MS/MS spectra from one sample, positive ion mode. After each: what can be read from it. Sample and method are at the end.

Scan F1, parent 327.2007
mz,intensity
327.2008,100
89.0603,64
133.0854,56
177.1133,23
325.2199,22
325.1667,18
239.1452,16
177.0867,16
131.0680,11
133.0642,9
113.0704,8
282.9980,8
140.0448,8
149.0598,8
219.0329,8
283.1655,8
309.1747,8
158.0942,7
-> [M+H]+ of C14H30O8: heptaethylene glycol, OCCOCCOCCOCCOCCOCCOCCO. Observed at 2.1 min.

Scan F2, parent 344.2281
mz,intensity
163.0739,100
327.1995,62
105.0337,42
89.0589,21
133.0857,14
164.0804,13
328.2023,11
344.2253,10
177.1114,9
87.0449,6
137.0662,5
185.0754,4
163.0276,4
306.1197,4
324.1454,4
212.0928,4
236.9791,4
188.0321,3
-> Ion formula probably C14H34NO8+. This scan alone may not settle the call. Observed at 2.1 min.

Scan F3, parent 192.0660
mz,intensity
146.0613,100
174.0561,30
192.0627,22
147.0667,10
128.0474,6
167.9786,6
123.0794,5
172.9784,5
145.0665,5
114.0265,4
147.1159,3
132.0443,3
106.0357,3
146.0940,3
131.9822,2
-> Composition C10H10NO3+; not identified further. This scan alone may not settle the call. Observed at 2.2 min.

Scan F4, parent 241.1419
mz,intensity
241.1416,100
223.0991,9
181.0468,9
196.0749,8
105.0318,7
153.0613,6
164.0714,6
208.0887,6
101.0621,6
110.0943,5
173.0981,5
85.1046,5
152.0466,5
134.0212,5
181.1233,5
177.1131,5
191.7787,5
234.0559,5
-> Ion formula probably C11H22NaO4+. This scan alone may not settle the call. Observed at 2.2 min.

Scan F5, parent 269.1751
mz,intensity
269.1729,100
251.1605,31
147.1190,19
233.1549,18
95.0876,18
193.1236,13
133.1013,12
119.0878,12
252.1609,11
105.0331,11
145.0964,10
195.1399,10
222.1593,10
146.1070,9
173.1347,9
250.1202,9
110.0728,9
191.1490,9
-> Mass differences fit 2 H2O to 233.1549. Small ions: 133.1013 C10H13+. Observed at 2.2 min.

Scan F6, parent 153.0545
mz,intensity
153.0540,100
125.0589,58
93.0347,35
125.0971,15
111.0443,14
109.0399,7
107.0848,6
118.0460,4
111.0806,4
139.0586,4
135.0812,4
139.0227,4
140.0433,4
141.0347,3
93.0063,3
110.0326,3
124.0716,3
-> Tentatively Vanillin, COc1cc(C=O)ccc1O or a related isomer (C8H8O3, [M+H]+). This scan alone may not settle the call. Observed at 2.2 min.
Structure candidates for C8H8O3 [M+H]+, most likely first: Vanillin, COc1cc(C=O)ccc1O: 0.35; 5-methoxy-4-oxocyclohexa-1,5-diene-1-carbaldehyde, COC1=CC(C=O)=CCC1=O: 0.06; something else: 0.59
Fragment ions: 111.0443 = C6H7O2+; 125.0589 = C7H9O2+; 153.0540 = C8H9O3+ (precursor)

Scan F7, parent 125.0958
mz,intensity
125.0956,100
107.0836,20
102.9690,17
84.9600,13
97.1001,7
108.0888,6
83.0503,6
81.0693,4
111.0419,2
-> Composition C8H13O+; not identified further. This scan alone may not settle the call. Observed at 2.2 min.

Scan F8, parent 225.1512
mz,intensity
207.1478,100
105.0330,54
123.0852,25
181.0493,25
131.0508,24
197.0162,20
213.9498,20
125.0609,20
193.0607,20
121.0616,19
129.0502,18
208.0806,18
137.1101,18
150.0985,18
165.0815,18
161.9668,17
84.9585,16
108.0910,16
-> Not annotated. Observed at 2.2 min.

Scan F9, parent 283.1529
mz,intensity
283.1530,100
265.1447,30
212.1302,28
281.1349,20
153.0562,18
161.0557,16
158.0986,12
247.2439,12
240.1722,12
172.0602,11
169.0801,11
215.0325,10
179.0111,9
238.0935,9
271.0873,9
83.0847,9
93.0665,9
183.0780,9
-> Ion formula probably C15H23O5+. This scan alone may not settle the call. Observed at 2.3 min.

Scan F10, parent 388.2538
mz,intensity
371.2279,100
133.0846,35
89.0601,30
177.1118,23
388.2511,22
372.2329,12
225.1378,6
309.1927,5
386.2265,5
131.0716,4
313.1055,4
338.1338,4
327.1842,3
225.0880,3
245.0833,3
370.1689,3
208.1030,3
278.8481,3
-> Likely Octaethylene glycol, OCCOCCOCCOCCOCCOCCOCCOCCO (C16H34O9, [M+NH4]+). This scan alone may not settle the call. Observed at 2.3 min.
Structure candidates for C16H34O9 [M+NH4]+, most likely first: Octaethylene glycol, OCCOCCOCCOCCOCCOCCOCCOCCO: 0.78; something else: 0.22
Fragment ions: 89.0601 = C4H9O2+ (*CCOCCO); 177.1118 = C8H17O4+ (*CCOCCOCCOCCO); 371.2279 = C16H35O9+; 388.2511 = C16H38NO9+ (precursor)

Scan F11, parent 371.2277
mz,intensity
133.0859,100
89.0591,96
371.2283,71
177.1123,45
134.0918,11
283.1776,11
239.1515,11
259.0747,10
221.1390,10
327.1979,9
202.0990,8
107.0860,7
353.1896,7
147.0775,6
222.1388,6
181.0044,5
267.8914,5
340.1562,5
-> Composition C16H35O9+; not identified further. This scan alone may not settle the call. Observed at 2.3 min.
Fragment ions: 89.0591 = C4H9O2+; 107.0860 = C8H11+; 133.0859 = C6H13O3+; 177.1123 = C8H17O4+; 221.1390 = C10H21O5+; 371.2283 = C16H35O9+ (precursor)

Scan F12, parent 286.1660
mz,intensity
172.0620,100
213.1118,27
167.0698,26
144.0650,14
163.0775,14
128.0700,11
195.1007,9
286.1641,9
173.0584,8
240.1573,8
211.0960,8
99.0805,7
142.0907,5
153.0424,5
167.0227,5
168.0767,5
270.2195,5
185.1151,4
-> Composition C14H24NO5+; not identified further. This scan alone may not settle the call. Observed at 2.3 min.

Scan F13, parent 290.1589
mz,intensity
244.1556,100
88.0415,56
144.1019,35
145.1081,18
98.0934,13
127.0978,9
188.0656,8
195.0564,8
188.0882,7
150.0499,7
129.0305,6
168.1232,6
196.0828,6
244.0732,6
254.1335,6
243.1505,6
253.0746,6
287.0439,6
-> Composition C13H24NO6+; not identified further. This scan alone may not settle the call. Observed at 2.3 min.

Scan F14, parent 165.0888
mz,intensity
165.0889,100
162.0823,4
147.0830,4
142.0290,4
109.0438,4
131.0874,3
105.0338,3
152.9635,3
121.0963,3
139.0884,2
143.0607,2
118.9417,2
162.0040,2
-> Ion formula probably C8H14NaO2+. This scan alone may not settle the call. Observed at 2.3 min.

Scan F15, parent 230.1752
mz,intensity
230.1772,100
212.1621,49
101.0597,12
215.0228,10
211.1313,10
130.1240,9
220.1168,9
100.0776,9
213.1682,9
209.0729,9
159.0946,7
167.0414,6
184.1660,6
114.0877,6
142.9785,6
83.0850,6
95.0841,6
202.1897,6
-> Small ions: 101.0597 C5H9O2+, 83.0850 C6H11+. Observed at 2.4 min.

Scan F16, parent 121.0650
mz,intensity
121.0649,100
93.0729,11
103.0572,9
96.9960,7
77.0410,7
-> Composition C8H9O+; not identified further. Observed at 2.4 min.

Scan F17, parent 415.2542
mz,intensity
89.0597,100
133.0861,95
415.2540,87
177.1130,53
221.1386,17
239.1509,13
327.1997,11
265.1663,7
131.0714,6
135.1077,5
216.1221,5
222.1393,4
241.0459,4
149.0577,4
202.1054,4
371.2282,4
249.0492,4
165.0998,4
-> Likely Nonaethylene glycol, OCCOCCOCCOCCOCCOCCOCCOCCOCCO (C18H38O10, [M+H]+). Observed at 2.4 min.
Structure candidates for C18H38O10 [M+H]+, most likely first: Nonaethylene glycol, OCCOCCOCCOCCOCCOCCOCCOCCOCCO: 0.82; something else: 0.18
Fragment ions: 89.0597 = C4H9O2+ (*CCOCCO); 133.0861 = C6H13O3+ (*CCOCCOCCO); 177.1130 = C8H17O4+ (*CCOCCOCCOCCO); 221.1386 = C10H21O5+ (*CCOCCOCCOCCOCCO); 415.2540 = C18H39O10+ (precursor)

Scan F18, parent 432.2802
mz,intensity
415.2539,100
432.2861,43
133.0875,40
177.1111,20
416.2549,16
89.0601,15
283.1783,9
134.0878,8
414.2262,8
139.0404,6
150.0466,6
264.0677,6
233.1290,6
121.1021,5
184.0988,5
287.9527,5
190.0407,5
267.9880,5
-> Tentatively Nonaethylene glycol, OCCOCCOCCOCCOCCOCCOCCOCCOCCO (C18H38O10, [M+NH4]+). This ion alone may not settle the call. Observed at 2.4 min.
Fragment ions: 89.0601 = C4H9O2+; 121.1021 = C9H13+; 415.2539 = C18H39O10+

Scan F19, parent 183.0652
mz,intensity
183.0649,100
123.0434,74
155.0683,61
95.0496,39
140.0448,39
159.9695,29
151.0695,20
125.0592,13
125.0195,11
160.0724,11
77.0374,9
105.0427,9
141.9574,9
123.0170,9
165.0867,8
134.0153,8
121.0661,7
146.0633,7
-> Composition C9H11O4+; not identified further. This scan alone may not settle the call. Observed at 2.4 min.

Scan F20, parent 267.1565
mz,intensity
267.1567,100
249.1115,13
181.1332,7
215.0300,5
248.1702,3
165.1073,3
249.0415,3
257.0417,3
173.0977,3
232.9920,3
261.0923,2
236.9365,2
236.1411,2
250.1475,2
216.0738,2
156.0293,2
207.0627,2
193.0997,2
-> Composition C13H24NaO4+; not identified further. This scan alone may not settle the call. Observed at 2.5 min.

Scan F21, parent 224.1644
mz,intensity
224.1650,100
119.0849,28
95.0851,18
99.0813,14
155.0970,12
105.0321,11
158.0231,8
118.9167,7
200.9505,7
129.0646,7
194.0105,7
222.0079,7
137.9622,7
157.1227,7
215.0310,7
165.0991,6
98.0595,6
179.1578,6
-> Composition C13H22NO2+; not identified further. Observed at 2.5 min.

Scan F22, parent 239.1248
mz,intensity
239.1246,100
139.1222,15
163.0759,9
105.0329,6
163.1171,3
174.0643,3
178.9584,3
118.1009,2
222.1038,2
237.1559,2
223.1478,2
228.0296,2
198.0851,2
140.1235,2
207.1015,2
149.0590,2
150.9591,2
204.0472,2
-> Ion formula probably C11H20NaO4+. This scan alone may not settle the call. Observed at 2.5 min.

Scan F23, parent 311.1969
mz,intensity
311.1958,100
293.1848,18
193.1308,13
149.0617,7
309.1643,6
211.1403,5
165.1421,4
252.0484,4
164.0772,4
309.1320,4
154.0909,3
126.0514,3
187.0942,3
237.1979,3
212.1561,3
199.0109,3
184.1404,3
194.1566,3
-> Ion formula probably C16H27N2O4+. Observed at 2.5 min.

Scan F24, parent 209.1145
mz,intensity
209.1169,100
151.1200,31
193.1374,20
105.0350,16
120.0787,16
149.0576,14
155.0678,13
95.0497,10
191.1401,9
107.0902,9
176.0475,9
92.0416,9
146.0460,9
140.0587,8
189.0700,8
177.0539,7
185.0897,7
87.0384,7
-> Unknown. Observed at 2.5 min.

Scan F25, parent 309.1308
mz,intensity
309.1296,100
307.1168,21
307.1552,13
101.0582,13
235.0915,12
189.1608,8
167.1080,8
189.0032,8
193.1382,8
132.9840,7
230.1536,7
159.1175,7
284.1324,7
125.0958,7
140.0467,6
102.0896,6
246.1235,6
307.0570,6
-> Ion formula probably C14H22NaO6+. This scan alone may not settle the call. Observed at 2.5 min.

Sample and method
Organism: Homo sapiens
MS platform: maXis
Preparation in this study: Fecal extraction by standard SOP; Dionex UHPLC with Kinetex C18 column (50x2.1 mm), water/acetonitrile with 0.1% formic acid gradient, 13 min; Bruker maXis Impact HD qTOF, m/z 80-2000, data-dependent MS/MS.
Sample metadata: material: feces
Study: Danone fermentation study
